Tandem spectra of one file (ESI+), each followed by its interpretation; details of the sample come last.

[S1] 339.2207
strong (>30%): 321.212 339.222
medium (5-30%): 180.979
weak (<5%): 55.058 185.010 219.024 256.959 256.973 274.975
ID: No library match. Ranked ion formulas (unconfirmed): C14H32FN4O2S+, score 0.96. The first would be C14H31FN4O2S as [M+H]+. Eluted at 2.4 min.

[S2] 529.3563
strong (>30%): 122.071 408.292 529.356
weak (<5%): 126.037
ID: Likely formula C30H49N4O2S ([M]+, ion C30H49N4O2S+). Likely class: Diazines. Eluted at 2.4 min.
Annotated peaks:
- 529.356 C30H49N4O2S+ precursor
- 408.292 C24H42NO2S+
- 126.037 C6H8NS+
- 122.071 C6H8N3+
Chance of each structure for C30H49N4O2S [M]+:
- CCCCCCCCC=CCCCCCCCC(=O)OCCc1sc[n+](Cc2cnc(C)nc2N)c1C (in silico), p=0.14
- none of these, p=0.86

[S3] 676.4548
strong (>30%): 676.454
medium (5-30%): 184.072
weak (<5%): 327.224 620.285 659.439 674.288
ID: Ion formula probably C35H67NO9P+. Likely class: Glycerophospholipids. Eluted at 2.5 min.
Annotated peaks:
- 676.454 C35H67NO9P+ precursor
- 184.072 C5H15NO4P+

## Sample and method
Species: Homo sapiens
Sample: treatment: oleic acid; strain: Huh7 Lok cell line; genotype: PPP1R3B overexpression; dose: 200 uM; medium: delipidated serum DMEM; method: QTOF positive mode; time: 24 h; material: cells
Dataset: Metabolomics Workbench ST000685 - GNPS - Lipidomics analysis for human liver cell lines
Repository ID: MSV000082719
